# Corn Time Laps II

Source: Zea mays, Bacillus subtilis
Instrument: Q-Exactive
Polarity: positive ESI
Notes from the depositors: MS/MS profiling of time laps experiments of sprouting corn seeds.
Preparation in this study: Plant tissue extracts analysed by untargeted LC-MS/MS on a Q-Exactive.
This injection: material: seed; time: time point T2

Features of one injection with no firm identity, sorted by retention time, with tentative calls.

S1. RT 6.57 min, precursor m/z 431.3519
    81.070 54 C6H9+
    85.101 77 C6H13+
    90.977 201
    95.086 63 C7H11+
    137.060 53 C8H9O2+
    151.075 230 C9H11O2+
    158.964 164
    165.055 75 C9H9O3+
    165.091 94 C10H13O2+
    167.070 999 C9H11O3+
    175.075 47 C11H11O2+
    177.091 59 C11H13O2+
    179.070 53 C10H11O3+
    181.086 69 C10H13O3+
    189.091 69 C12H13O2+
    193.086 130 C11H13O3+
    203.107 76 C13H15O2+
    207.102 168 C12H15O3+
    221.117 79 C13H17O3+
    226.952 147
    413.342 58 C28H45O2+ (loss of H2O)
    431.352 390 C28H47O3+ precursor
Annotation: Tentative composition C28H47O3+. Confidence 0.78.
Candidates for C28H46O3 [M+H]+, with the chance of each: 14% CC(=CCC1=C(O)C(C)=C(C)C(=O)C1=O)CCCC(C)CCCC(C)CCCC(C)C; 12% CC1=C(C)C2=C(CCC(C)(CCCC(C)CCCC(C)CCCC(C)C)O2)C(=O)C1=O; 74% none of these

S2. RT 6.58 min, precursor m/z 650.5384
    79.054 102 C6H7+
    81.070 453 C6H9+
    83.086 137 C6H11+
    93.070 175 C7H9+
    95.086 422 C7H11+
    97.101 95 C7H13+
    99.080 152 C6H11O+
    107.085 160 C8H11+
    109.101 291 C8H13+
    119.085 100 C9H11+
    121.101 164 C9H13+
    123.117 121 C9H15+
    133.101 92 C10H13+
    135.117 158 C10H15+
    147.117 150 C11H15+
    243.210 96 C18H27+
    261.221 133 C18H29O+
    279.232 173 C18H31O2+
    337.273 999 C21H37O3+
    353.269 331 C21H37O4+
    582.485 236
    615.499 276 C39H67O5+ (loss of H2O + NH3)
Annotation: Likely formula C39H68O6 ([M+NH4]+, ion C39H72NO6+). Class: Glycerolipids. A better scan would help confirm this. Confidence 0.83.

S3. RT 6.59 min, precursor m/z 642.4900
    121.065 33
    137.060 95 C8H9O2+
    147.044 21
    149.059 23
    165.054 136 C9H9O3+
    175.038 20
    183.064 56 C9H11O4+
    193.049 186 C10H9O4+
    211.060 999 C10H11O5+
    229.071 63 C10H13O6+
    357.199 27
    447.344 25
    634.006 21
Annotation: Tentatively 4,6-bis(tridecoxycarbonyl)cyclohexane-1,3-dicarboxylic acid, CCCCCCCCCCCCCOC(=O)C1CC(C(=O)OCCCCCCCCCCCCC)C(C(=O)O)CC1C(=O)O or a related isomer (C36H64O8, [M+NH4]+). Class: Carboxylic acids and derivatives. Confidence 0.51.

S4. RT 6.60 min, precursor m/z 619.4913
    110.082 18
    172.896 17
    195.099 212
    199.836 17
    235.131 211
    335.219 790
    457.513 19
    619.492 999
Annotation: Ranked ion formulas (unconfirmed): C36H68NaO6+ (score 0.10, explains 77%).

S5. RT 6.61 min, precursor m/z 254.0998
    86.060 28
    87.044 608 C4H7O2+
    101.060 28
    172.097 999 C8H14NO3+ (loss of C2H3NaO2)
    186.113 25
    194.079 57 C8H13NNaO3+ (loss of C2H4O2)
    254.100 140 C10H17NNaO5+ precursor
Annotation: [M+Na]+ of C10H17NO5; best candidate, uncertain: 2-[acetyl(2-acetyloxyethyl)amino]ethyl acetate, CC(=O)OCCN(CCOC(C)=O)C(C)=O. Class: Carboxylic acids and derivatives. Confidence 0.65.
Candidates for C10H17NO5 [M+Na]+, with the chance of each: 65% 2-[acetyl(2-acetyloxyethyl)amino]ethyl acetate, CC(=O)OCCN(CCOC(C)=O)C(C)=O; 35% none of these

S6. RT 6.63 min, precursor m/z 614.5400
    79.054 54 C6H7+
    81.070 231 C6H9+
    83.085 53 C6H11+
    91.054 55 C7H7+
    93.070 163 C7H9+
    95.086 52 C7H11+
    97.065 56 C6H9O+
    107.085 53 C8H11+
    109.101 363 C8H13+
    111.080 116 C7H11O+
    133.101 132 C10H13+
    135.117 122 C10H15+
    149.132 366 C11H17+
    155.107 330 C9H15O2+
    159.117 146 C12H15+
    173.117 999 C9H17O3+
    177.127 158 C12H17O+
    195.138 883 C12H19O2+
    213.148 351 C12H21O3+
    277.216 271 C18H29O2+
    295.226 147 C18H31O3+
    447.348 40
Annotation: Tentative composition C36H72NO6+. This ion alone may not settle the call. Confidence 0.52.

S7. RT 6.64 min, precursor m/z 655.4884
    121.102 14 C9H13+
    190.124 15
    191.126 12
    192.138 16
    264.124 27
    265.126 54
    282.132 22
    284.138 15 C16H21NaO3+•
    289.709 16
    317.209 145
    319.226 21
    339.292 21 C21H39O3+
    373.234 26 C21H34NaO4+
    375.253 115
    489.424 14
    569.782 13
    655.491 999 C39H68NaO6+ precursor
Annotation: Tentative composition C39H68NaO6+.

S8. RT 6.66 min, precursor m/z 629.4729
    81.070 8
    95.085 8
    109.101 8
    313.274 13 C19H37O3+
    317.209 229 C18H30NaO3+
    341.311 9
    373.235 125 C21H34NaO4+
    629.475 999 C37H66NaO6+ precursor
Annotation: Tentative composition C37H66NaO6+.

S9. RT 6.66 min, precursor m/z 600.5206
    79.054 80 C6H7+
    81.070 418 C6H9+
    83.086 117 C6H11+
    91.054 100 C7H7+
    93.070 281 C7H9+
    95.085 181 C7H11+
    107.086 142 C8H11+
    109.101 140 C8H13+
    111.081 170 C7H11O+
    121.101 146 C9H13+
    133.101 161 C10H13+
    135.117 218 C10H15+
    149.133 746 C11H17+
    159.117 353 C12H15+
    173.117 169 C9H17O3+
    177.127 269 C12H17O+
    187.133 100 C10H19O3+
    195.138 999 C12H19O2+
    213.149 127 C12H21O3+
    227.164 438 C13H23O3+
    277.215 444 C18H29O2+
    309.241 121 C19H33O3+
Annotation: Tentative composition C35H70NO6+. Confidence 0.59.

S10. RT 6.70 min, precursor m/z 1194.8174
    83.049 69 C5H7O+
    107.049 196 C7H7O+ hydroxybenzyl
    149.060 94 C9H9O2+
    159.081 29
    163.112 335 C11H15O+
    203.143 49 C14H19O+
    205.123 94 C13H17O2+
    219.175 999 C15H23O+ (*Cc1cc(C(C)(C)C)c(O)c(C(C)(C)C)c1)
    261.184 27
    415.175 117 C23H27O7+
    471.237 42 C27H35O7+
    527.301 22
    563.228 665
    619.291 339
    675.353 290 C40H51O9+
    729.291 220 C41H45O12+
    731.416 290 C44H59O9+
    785.353 77 C45H53O12+
    787.479 57 C48H67O9+
    841.416 38
    843.540 57 C52H75O9+
    899.604 40
Annotation: [M+NH4]+ of C73H108O12, probably Antioxidant 1010, CC(C)(C)c1cc(CCC(=O)OCC(COC(=O)CCc2cc(C(C)(C)C)c(O)c(C(C)(C)C)c2)(COC(=O)CCc2cc(C(C)(C)C)c(O)c(C(C)(C)C)c2)COC(=O)CCc2cc(C(C)(C)C)c(O)c(C(C)(C)C)c2)cc(C(C)(C)C)c1O. Confidence 0.85.
Candidates for C73H108O12 [M+NH4]+, with the chance of each: 85% Antioxidant 1010, CC(C)(C)c1cc(CCC(=O)OCC(COC(=O)CCc2cc(C(C)(C)C)c(O)c(C(C)(C)C)c2)(COC(=O)CCc2cc(C(C)(C)C)c(O)c(C(C)(C)C)c2)COC(=O)CCc2cc(C(C)(C)C)c(O)c(C(C)(C)C)c2)cc(C(C)(C)C)c1O; 15% none of these

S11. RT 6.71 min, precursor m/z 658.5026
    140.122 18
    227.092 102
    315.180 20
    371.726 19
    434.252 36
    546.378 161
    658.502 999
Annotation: Ranked ion formulas (unconfirmed): C40H68NO6+ (score 0.34, explains 80%).

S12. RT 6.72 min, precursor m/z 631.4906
    137.065 19
    209.115 234 C10H18NaO3+
    249.146 163 C13H22NaO3+
    349.236 693
    496.120 22
    631.490 999 C37H68NaO6+ precursor
Annotation: Tentative composition C37H68NaO6+.

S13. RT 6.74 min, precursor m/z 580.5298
    79.054 40 C6H7+
    81.070 134 C6H9+
    83.086 41 C6H11+
    93.070 46 C7H9+
    95.086 148 C7H11+
    97.101 36
    107.085 32
    109.101 66 C8H13+
    121.101 60 C9H13+
    123.117 30
    135.117 51 C10H15+
    252.269 75 C17H34N+
    262.252 31
    264.268 439 C18H34N+
    265.253 126 C18H33O+
    270.278 56 C17H36NO+
    282.279 551 C18H36NO+
    300.289 396 C18H38NO2+
    318.300 130 C18H40NO3+
    544.510 156 C36H66NO2+ (loss of 2 H2O)
    562.520 999 C36H68NO3+ (loss of H2O)
    580.531 121 C36H70NO4+ precursor
Annotation: A weak lead: Cer 36:2;O3, C36H69NO4, [M+H]+. Confidence 0.65.

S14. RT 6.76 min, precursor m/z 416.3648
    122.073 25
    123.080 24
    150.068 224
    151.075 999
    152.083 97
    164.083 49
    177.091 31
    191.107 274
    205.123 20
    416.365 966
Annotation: Ranked ion formulas (unconfirmed): C24H51NO2P+ (score 0.15, explains 100%).

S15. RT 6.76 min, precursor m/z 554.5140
    79.055 29
    81.070 127 C6H9+
    83.086 66 C6H11+
    85.101 40
    95.086 111 C7H11+
    97.101 31
    107.085 24
    109.101 90 C8H13+
    119.086 33
    121.101 28
    133.101 30
    245.226 40
    250.251 31
    256.262 185 C16H34NO+
    262.253 531 C18H32N+
    263.237 67 C18H31O+
    280.263 450 C18H34NO+
    298.273 296 C18H36NO2+
    316.284 154 C18H38NO3+
    518.493 159 C34H64NO2+ (loss of 2 H2O)
    536.503 999 C34H66NO3+ (loss of H2O)
    554.512 92 C34H68NO4+ precursor
Annotation: A weak lead: Cer 34:1;O3, C34H67NO4, [M+H]+. Confidence 0.50.
